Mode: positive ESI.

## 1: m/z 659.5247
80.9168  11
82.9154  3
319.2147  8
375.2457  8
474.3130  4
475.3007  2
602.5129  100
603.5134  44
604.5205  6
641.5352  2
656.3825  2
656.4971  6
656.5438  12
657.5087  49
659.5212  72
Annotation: Reads as inorganic or metal-containing ion. Confidence 0.80. It comes off at 7.9 min.

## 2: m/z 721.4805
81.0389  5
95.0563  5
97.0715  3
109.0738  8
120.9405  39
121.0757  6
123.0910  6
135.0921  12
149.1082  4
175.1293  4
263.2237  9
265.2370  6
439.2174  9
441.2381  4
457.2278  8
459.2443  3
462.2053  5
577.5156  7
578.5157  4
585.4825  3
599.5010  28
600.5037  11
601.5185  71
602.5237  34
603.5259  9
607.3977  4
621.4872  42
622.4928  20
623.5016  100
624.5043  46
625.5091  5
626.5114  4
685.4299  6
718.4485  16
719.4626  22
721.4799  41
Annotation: Mass differences fit H3PO4 to 623.5016. Tentative composition C39H71NaO8P+. Confidence 0.55. It comes off at 7.7 min.

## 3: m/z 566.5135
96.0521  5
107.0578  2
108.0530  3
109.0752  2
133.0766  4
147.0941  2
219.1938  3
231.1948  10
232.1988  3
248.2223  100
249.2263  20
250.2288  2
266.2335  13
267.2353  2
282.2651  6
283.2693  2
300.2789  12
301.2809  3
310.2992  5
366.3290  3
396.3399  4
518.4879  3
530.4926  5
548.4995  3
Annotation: Formula candidates: C35H68NO4+ (29% of fragment height). It comes off at 7.6 min.

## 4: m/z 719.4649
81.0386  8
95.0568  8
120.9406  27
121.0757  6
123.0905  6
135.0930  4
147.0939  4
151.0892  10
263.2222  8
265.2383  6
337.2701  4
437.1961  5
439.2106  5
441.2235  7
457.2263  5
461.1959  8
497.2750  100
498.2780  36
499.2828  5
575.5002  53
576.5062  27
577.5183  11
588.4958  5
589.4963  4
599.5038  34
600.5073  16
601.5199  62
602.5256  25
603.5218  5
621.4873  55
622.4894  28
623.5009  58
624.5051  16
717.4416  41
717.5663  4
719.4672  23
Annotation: Mass differences fit H3PO4 to 621.4873. Tentative composition C39H69NaO8P+. It comes off at 7.6 min.

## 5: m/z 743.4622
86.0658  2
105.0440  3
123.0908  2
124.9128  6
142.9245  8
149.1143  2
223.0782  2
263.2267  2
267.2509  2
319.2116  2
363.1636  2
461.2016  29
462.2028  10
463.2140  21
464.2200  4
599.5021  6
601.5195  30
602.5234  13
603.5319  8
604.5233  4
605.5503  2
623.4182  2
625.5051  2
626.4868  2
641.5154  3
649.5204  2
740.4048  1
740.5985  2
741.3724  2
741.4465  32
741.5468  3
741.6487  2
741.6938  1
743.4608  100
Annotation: Fragments with one fitting formula: 123.0908 C7H11N2+, 105.0440 C6H5N2+. It comes off at 8.0 min.

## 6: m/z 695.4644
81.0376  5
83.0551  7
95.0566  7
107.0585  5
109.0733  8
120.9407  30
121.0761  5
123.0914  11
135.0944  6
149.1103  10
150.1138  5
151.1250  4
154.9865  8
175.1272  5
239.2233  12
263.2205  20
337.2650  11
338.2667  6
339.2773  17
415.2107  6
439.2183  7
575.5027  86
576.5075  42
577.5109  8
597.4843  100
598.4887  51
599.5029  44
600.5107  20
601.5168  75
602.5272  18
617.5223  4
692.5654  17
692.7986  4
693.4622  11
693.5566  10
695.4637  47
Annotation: Mass differences fit H3PO4 to 597.4843. Lipid PA 34:2 (C37H69O8P, [M+Na]+); chains and positions are not fixed. This scan alone may not settle the call. Confidence 0.90. It comes off at 7.7 min.

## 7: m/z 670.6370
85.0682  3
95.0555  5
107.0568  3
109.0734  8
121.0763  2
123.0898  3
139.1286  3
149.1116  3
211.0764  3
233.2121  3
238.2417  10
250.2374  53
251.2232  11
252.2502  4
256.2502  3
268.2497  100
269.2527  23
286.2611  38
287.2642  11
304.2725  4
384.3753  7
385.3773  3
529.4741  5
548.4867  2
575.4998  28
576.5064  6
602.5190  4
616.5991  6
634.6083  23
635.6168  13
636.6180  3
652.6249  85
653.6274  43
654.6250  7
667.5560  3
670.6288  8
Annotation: Mass differences fit H2O to 652.6249. Tentative composition C41H84NO5+. Much of the strong signal is not assigned to this ion. It comes off at 8.0 min.

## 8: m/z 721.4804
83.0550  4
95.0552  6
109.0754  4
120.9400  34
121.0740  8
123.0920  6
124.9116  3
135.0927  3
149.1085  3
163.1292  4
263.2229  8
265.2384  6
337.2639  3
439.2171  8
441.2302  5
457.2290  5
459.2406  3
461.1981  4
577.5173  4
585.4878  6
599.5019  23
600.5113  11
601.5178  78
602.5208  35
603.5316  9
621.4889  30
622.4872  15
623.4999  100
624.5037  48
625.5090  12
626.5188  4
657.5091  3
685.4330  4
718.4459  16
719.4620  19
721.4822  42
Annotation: Mass differences fit H3PO4 to 623.4999. Tentative composition C39H71NaO8P+. Confidence 0.55. It comes off at 7.7 min.

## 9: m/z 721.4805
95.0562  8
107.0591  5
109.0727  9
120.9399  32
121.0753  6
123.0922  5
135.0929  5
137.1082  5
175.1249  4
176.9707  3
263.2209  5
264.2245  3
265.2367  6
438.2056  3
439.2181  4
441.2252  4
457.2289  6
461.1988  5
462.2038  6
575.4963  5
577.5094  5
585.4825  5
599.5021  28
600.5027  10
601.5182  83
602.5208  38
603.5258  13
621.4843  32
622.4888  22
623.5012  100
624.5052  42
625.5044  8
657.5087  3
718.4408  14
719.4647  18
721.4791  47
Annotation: Mass differences fit H3PO4 to 623.5012. Tentative composition C39H71NaO8P+. Confidence 0.55. It comes off at 7.7 min.

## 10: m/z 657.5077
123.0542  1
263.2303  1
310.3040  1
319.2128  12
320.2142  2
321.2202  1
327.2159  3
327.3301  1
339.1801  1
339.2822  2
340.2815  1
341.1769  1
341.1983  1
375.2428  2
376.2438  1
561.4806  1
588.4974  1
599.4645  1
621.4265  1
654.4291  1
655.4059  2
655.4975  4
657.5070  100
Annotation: Tentative composition C39H70NaO6+. The call may need more than this one scan. Confidence 0.57. It comes off at 7.7 min.

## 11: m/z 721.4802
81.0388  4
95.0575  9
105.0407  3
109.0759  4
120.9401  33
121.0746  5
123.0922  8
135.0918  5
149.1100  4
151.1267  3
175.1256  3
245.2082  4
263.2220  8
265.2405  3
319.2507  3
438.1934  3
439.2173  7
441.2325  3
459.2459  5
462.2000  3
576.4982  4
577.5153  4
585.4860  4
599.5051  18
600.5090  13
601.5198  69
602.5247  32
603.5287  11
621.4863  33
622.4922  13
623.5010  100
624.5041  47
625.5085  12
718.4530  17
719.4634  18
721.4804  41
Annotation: Mass differences fit H3PO4 to 623.5010. Tentative composition C39H71NaO8P+. Confidence 0.55. It comes off at 7.8 min.

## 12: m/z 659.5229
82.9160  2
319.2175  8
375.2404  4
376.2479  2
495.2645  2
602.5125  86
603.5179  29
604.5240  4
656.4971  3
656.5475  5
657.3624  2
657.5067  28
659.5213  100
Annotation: Reads as inorganic or metal-containing ion. Confidence 0.80. It comes off at 7.9 min.

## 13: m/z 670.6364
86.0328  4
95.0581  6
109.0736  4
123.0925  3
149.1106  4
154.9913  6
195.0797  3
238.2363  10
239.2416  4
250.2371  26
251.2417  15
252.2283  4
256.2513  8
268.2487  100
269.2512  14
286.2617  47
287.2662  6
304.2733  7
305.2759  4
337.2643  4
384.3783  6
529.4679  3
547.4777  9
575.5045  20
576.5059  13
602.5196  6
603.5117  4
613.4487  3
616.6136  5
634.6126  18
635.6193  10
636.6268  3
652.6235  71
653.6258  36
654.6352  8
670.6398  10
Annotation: Mass differences fit H2O to 652.6235, 2 H2O to 634.6126. Tentative composition C41H84NO5+. Much of the strong signal is not assigned to this ion. It comes off at 8.0 min.

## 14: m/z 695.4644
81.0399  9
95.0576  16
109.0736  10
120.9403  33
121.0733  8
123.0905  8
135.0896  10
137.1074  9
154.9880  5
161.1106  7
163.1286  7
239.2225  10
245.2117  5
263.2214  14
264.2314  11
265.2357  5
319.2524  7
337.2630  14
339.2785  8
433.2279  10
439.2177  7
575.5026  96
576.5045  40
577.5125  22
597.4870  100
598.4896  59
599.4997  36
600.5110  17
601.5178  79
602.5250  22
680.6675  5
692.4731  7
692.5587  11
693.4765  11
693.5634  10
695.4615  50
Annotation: Mass differences fit H3PO4 to 597.4870. Ion formula C37H69NaO8P+; adduct and structure open. This scan alone may not settle the call. It comes off at 7.8 min.

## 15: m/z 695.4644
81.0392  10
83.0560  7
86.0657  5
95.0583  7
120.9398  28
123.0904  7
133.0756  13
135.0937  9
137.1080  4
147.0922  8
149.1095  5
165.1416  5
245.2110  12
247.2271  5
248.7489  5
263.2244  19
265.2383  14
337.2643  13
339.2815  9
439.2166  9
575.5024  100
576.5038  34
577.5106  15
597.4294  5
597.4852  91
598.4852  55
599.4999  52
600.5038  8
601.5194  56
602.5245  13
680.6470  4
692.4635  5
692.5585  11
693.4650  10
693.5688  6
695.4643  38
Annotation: Mass differences fit H3PO4 to 597.4852. Ion formula C37H69NaO8P+; adduct and structure open. This scan alone may not settle the call. It comes off at 7.8 min.

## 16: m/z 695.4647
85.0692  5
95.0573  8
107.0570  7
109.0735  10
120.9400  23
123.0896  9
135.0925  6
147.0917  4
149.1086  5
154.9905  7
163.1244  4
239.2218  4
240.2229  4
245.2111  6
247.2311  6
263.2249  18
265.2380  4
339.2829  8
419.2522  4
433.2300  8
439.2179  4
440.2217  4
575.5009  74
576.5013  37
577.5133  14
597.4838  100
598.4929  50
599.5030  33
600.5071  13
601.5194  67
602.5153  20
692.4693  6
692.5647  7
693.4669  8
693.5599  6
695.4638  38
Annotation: Mass differences fit H3PO4 to 597.4838. Lipid PA 34:2 (C37H69O8P, [M+Na]+); chains and positions are not fixed. This scan alone may not settle the call. Confidence 0.90. It comes off at 7.8 min.

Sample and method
Organism or sample type: Ramaria gelatonosa var. oregonensis
Mass spectrometer: impact HD
Material: mushroom fruiting body tissue
Extract: methanol
Setting: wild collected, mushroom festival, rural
Title: Mount Pisgah Mushrooms 2019 Samples
Accession: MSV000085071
